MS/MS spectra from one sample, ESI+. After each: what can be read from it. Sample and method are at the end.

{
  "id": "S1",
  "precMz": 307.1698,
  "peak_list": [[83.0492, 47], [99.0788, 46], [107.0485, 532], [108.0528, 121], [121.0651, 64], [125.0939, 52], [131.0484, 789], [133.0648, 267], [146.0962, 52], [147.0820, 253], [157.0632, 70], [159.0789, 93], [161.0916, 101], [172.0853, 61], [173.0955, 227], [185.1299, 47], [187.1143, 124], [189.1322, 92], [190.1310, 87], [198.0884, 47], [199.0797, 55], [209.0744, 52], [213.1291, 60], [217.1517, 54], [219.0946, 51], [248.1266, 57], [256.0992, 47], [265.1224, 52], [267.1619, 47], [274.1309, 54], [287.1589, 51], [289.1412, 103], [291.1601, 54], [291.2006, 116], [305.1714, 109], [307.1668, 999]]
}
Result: By mass alone: 161.0916 C6H13N2O3+, 146.0962 C10H12N+, 121.0651 C8H9O+, 83.0492 C5H7O+. Elutes at 3.5 min.

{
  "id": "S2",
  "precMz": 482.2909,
  "peak_list": [[89.0604, 994], [95.0500, 95, "C6H7O+"], [103.0758, 100, "C5H11O2+"], [124.0805, 159], [131.0713, 70, "C6H11O3+"], [133.0860, 999], [134.0926, 78], [144.0770, 370], [147.0991, 68], [151.1104, 60], [155.0993, 86], [165.1093, 64], [166.0883, 299], [173.1010, 87], [177.1122, 613], [179.1229, 74], [187.1133, 68], [188.1040, 441], [195.1037, 90], [199.1252, 323], [210.1154, 102], [221.1379, 258], [232.1291, 237], [265.1640, 72], [283.1640, 87], [309.1396, 67], [331.1669, 112], [423.1874, 65], [447.2579, 102], [459.2920, 67], [479.2570, 245], [480.1809, 64], [480.2510, 86]]
}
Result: Ion formula probably C29H40NO5+. Elutes at 3.6 min.

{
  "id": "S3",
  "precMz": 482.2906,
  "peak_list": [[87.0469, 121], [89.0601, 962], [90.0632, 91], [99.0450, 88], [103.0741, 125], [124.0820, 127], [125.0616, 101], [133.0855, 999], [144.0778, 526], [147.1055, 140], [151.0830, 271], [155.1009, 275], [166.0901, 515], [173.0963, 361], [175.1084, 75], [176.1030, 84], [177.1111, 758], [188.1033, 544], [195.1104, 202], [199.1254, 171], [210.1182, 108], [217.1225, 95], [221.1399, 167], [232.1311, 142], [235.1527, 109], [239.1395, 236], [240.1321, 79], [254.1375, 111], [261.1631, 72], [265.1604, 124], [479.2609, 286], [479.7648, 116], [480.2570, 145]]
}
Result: Ion formula probably C29H40NO5+. Elutes at 3.6 min.

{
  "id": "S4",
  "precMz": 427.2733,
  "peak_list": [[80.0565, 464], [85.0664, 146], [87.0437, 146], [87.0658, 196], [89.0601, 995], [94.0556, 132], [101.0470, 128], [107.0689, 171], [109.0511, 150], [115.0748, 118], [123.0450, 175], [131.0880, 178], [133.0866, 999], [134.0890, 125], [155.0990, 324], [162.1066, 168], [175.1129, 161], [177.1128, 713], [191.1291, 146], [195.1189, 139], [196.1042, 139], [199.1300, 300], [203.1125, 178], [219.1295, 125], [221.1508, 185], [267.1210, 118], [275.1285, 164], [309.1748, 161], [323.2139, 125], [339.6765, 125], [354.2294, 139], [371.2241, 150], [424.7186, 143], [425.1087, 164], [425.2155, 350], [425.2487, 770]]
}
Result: Ion formula probably C20H43O7S+. This scan alone may not settle the call. Elutes at 3.5 min.

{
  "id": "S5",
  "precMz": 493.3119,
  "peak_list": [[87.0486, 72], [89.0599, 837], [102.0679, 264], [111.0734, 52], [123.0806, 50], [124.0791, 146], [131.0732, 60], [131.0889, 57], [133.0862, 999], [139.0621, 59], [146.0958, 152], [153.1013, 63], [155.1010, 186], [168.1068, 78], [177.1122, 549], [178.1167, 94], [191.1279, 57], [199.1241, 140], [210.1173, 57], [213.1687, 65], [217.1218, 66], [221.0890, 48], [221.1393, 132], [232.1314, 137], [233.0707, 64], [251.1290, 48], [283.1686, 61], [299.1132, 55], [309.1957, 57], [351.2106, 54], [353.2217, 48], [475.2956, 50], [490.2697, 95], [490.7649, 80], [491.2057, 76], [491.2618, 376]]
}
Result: By mass alone: 146.0958 C10H12N+, 89.0599 C4H9O2+. Commonly read as 89.0599 (polyethylene glycol unit), though other structures fit. Elutes at 3.6 min.

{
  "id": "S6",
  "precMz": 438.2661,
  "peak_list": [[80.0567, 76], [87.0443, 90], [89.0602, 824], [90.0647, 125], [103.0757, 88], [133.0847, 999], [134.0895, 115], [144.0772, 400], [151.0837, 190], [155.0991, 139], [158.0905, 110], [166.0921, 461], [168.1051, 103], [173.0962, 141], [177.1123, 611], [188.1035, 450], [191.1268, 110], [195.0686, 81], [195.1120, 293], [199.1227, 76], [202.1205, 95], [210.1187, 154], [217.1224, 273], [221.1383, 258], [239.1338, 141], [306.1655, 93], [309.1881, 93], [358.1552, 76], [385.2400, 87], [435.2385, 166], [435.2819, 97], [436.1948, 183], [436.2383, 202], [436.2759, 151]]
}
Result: By mass alone: 103.0757 C5H11O2+, 89.0602 C4H9O2+, 87.0443 C4H7O2+. Commonly read as 89.0602 (polyethylene glycol unit), though other structures fit. Elutes at 3.5 min.

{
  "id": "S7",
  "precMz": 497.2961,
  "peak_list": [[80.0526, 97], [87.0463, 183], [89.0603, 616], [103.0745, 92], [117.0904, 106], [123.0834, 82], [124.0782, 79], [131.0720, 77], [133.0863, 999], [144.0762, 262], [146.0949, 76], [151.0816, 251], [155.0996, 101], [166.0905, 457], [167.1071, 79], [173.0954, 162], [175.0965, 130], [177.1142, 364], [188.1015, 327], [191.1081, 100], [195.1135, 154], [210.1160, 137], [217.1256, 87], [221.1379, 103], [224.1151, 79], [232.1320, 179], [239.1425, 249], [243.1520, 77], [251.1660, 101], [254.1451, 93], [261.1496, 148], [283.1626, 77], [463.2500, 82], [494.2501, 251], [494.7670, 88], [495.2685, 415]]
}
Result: Ion formula probably C23H45O11+. This scan alone may not settle the call. Elutes at 3.5 min.

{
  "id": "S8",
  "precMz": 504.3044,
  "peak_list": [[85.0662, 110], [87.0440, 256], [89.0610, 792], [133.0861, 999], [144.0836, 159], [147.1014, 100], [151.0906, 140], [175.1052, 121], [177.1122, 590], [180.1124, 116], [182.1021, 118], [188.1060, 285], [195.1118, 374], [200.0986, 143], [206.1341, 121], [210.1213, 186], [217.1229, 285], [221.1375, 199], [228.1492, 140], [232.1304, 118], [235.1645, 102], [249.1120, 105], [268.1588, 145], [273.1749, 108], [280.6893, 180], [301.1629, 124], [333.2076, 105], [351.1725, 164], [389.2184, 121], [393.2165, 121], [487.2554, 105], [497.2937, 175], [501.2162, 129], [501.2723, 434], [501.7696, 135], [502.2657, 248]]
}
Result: By mass alone: 87.0440 C4H7O2+. Elutes at 3.6 min.

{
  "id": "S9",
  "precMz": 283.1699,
  "peak_list": [[107.0492, 999, "C7H7O+"], [121.0655, 52, "C8H9O+"], [133.0686, 69], [147.0825, 33], [187.1122, 33], [189.1254, 188], [249.1536, 37], [283.1700, 187, "C19H23O2+ (precursor)"]]
}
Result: C19H23O2+; most likely C19H22O2 as [M+H]+. No structure assigned. This scan alone may not settle the call. Elutes at 3.5 min.

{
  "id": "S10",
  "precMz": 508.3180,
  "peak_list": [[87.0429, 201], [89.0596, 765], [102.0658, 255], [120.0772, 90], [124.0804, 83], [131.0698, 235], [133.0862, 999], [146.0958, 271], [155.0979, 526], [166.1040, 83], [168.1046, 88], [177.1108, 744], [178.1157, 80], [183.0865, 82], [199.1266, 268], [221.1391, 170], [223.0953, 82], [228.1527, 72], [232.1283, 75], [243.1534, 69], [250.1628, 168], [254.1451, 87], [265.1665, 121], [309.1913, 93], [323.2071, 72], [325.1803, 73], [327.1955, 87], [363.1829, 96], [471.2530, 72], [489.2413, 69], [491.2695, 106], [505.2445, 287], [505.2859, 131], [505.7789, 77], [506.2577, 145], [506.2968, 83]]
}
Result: By mass alone: 146.0958 C10H12N+, 102.0658 C3H8N3O+, 89.0596 C4H9O2+. Commonly read as 89.0596 (polyethylene glycol unit), though other structures fit. Elutes at 3.5 min.

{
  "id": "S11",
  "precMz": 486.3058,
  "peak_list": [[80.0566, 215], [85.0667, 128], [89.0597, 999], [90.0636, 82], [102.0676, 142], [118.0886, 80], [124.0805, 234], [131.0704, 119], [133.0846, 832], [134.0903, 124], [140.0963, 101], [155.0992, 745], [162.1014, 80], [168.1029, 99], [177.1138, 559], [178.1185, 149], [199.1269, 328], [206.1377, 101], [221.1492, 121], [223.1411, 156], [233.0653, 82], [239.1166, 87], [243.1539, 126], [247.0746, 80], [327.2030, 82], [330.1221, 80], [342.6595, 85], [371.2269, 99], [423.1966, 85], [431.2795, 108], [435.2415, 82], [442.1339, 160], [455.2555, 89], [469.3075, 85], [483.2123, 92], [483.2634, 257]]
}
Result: Ion formula probably C25H44NO8+. This scan alone may not settle the call. Elutes at 3.5 min.

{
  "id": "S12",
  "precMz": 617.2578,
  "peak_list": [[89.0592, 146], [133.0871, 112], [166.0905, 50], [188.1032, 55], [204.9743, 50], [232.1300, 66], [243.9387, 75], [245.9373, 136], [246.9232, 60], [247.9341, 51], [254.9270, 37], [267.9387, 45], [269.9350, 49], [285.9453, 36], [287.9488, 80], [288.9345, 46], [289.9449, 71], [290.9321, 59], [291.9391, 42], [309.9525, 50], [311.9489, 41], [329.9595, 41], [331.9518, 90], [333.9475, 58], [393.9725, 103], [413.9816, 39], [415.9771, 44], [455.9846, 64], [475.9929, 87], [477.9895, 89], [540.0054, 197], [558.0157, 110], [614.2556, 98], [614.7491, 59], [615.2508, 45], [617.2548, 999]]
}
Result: Ion formula probably C30H42NaO12+. This scan alone may not settle the call. Elutes at 3.5 min.

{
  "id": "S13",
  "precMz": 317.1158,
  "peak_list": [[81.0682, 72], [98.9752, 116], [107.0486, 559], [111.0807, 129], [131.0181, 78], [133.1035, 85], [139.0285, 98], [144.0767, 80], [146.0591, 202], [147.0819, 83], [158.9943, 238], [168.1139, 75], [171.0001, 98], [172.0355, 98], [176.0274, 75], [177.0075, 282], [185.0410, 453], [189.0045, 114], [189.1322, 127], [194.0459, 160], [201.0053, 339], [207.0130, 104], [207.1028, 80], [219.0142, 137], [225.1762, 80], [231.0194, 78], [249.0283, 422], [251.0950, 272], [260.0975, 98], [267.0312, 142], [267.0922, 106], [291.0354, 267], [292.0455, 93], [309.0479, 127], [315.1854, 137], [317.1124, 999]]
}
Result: By mass alone: 111.0807 C7H11O+. Elutes at 3.5 min.

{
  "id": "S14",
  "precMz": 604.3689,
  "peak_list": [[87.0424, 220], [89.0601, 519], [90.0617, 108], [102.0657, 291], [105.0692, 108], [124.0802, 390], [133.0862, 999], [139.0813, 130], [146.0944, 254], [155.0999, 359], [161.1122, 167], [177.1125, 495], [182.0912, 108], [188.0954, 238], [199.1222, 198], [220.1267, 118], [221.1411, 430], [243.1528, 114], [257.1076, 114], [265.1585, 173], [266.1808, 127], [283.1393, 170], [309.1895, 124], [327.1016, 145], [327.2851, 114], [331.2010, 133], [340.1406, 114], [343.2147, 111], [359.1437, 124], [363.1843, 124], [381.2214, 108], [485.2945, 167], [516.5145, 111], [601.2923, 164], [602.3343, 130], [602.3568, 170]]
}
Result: Ion formula probably C30H54NO11+. Elutes at 3.5 min.

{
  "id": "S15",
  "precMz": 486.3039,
  "peak_list": [[87.0444, 282, "C4H7O2+"], [89.0595, 999, "C4H9O2+"], [103.0392, 115, "C4H7O3+"], [117.0908, 73, "C6H13O2+"], [118.0810, 76], [124.0847, 179], [131.0916, 83], [133.0854, 977], [146.0946, 274], [149.0936, 127], [153.0932, 78], [153.1200, 103], [155.0978, 482], [157.0987, 81], [161.1168, 78, "C8H17O3+"], [175.1166, 127], [177.1124, 796], [178.1163, 98], [188.1041, 149], [199.1239, 257], [221.1437, 179], [227.1121, 98, "C8H19O7+"], [228.1526, 86], [232.1280, 213], [239.1416, 83], [253.0390, 81], [276.1203, 83], [317.1154, 169], [323.2014, 86, "C22H27O2+"], [377.0940, 78], [383.6567, 78], [466.2978, 98], [483.2528, 215], [483.7665, 260], [484.2693, 157], [484.2919, 225]]
}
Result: Ion formula probably C25H44NO8+. This scan alone may not settle the call. Elutes at 3.5 min.
Chance of each structure for C25H45NO9 [M+H-H2O]+: Pederin, C=C1CC(OC)(C(O)C(=O)NC(OC)C2CC(O)C(C)(C)C(CC(COC)OC)O2)OC(C)C1C (0.15); not listed (0.85)

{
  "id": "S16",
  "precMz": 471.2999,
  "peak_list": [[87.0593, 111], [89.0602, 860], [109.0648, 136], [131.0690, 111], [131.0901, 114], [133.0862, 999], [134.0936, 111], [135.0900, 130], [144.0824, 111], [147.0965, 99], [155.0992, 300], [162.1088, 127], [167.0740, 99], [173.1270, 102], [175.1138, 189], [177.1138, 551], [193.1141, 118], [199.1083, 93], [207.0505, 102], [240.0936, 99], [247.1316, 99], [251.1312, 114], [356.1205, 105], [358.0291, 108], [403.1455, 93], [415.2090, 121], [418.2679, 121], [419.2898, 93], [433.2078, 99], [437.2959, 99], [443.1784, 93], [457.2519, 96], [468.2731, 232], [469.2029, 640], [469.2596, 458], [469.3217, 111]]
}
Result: By mass alone: 109.0648 C7H9O+, 89.0602 C4H9O2+. Commonly read as 89.0602 (polyethylene glycol unit), though other structures fit. Elutes at 3.6 min.
